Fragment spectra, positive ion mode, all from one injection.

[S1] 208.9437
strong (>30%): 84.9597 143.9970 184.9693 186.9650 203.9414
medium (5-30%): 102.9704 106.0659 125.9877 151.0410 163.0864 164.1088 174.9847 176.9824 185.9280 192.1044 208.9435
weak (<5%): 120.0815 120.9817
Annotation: Reads as inorganic or metal-containing ion. tR 1.6 min.

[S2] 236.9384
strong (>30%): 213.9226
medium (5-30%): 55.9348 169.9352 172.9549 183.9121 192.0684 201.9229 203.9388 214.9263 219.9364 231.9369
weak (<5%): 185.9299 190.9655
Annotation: Reads as inorganic or metal-containing ion. tR 1.6 min.

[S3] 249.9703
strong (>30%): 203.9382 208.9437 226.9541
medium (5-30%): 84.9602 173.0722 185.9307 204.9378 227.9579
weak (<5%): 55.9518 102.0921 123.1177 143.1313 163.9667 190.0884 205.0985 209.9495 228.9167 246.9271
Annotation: Reads as inorganic or metal-containing ion. tR 1.6 min.

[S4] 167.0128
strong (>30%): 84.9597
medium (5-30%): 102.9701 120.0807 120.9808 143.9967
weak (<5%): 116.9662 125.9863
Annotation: Reads as inorganic or metal-containing ion. tR 1.6 min.

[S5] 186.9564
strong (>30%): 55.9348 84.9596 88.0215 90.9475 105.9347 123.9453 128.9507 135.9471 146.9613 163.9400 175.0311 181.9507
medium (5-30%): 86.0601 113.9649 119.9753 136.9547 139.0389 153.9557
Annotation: Reads as inorganic or metal-containing ion. tR 1.7 min.

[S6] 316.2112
strong (>30%): 102.0913 [C5H12NO+] 316.2109 [C16H30NO5+ (precursor)]
medium (5-30%): 62.0608 [C2H8NO+] 81.0699 [C6H9+] 85.0292 [C4H5O2+] 103.0957 123.1168 [C9H15+] 157.0879 175.0965 [C8H15O4+]
weak (<5%): 60.0814 83.0862 84.0814 111.0816 115.0402 128.1079 139.0765 259.1200
Annotation: C16H30NO5+; most likely C16H29NO5 as [M+H]+. No structure assigned. Likely class: Fatty Acyls. tR 1.7 min.
Candidates for C16H29NO5 [M+H]+, with the chance of each: 0.11 COC(=O)CCC(=O)OCCN1C(C)(C)CC(O)CC1(C)C | 0.03 CC1(C)CC(OC(=O)CCCC(=O)O)CC(C)(C)N1CCO (in silico) | 0.03 COC(=O)CCC(=O)OC1CC(C)(C)N(CCO)C(C)(C)C1 (in silico) | 0.83 something else

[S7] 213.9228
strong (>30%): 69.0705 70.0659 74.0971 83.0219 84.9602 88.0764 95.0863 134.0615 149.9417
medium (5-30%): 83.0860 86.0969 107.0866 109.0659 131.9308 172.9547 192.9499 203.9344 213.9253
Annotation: Reads as inorganic or metal-containing ion. This scan alone may not settle the call. tR 1.7 min.

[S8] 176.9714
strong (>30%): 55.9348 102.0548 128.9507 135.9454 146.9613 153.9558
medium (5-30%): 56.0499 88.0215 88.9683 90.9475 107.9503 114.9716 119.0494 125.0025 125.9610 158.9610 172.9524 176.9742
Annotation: Reads as inorganic or metal-containing ion. tR 1.7 min.

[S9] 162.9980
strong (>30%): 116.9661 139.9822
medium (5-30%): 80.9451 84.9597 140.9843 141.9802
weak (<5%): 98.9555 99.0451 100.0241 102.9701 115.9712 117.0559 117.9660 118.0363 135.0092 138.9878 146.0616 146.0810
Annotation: Reads as inorganic or metal-containing ion. tR 1.7 min.

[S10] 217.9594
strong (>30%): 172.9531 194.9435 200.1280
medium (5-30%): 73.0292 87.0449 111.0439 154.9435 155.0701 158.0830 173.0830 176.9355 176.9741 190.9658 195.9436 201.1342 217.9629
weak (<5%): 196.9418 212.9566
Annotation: Reads as inorganic or metal-containing ion. tR 1.7 min.

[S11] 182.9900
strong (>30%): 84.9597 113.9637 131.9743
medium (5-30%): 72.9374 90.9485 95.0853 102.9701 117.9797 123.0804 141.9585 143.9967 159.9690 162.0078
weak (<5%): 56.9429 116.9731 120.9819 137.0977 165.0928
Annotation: Reads as inorganic or metal-containing ion. tR 1.8 min.

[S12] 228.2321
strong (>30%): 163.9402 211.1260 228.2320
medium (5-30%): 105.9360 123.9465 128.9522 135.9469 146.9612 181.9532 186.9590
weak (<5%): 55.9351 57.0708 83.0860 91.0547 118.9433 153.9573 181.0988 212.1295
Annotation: Reads as inorganic or metal-containing ion. tR 1.8 min.

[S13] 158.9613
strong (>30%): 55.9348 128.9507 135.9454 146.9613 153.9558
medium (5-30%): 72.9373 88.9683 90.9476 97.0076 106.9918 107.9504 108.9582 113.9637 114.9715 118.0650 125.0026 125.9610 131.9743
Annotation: Reads as inorganic or metal-containing ion. tR 1.8 min.

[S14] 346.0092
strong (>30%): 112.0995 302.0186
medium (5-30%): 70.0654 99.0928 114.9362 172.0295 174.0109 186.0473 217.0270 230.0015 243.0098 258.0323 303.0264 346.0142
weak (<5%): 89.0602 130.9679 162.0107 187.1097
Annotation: Mass differences fit CO2 to 302.0186. Low-mass fragments fit 70.0654 C4H8N+. Often a marker: 70.0654 (proline immonium); isomers are possible. tR 1.8 min.

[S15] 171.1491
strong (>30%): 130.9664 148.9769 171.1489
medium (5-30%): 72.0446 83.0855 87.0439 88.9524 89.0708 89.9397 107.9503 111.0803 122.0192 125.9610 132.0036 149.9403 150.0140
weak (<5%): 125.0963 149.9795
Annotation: Ion formula probably C9H19N2O+. This scan alone may not settle the call. Much of the strong signal is not assigned to this ion. tR 1.8 min.

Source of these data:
Sample origin: Homo sapiens
Instrument: Q Exactive
Preparation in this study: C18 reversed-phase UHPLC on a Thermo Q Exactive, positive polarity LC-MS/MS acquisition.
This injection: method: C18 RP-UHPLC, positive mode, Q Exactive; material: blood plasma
Study: ONR HumanStudy
Keywords: Sleep
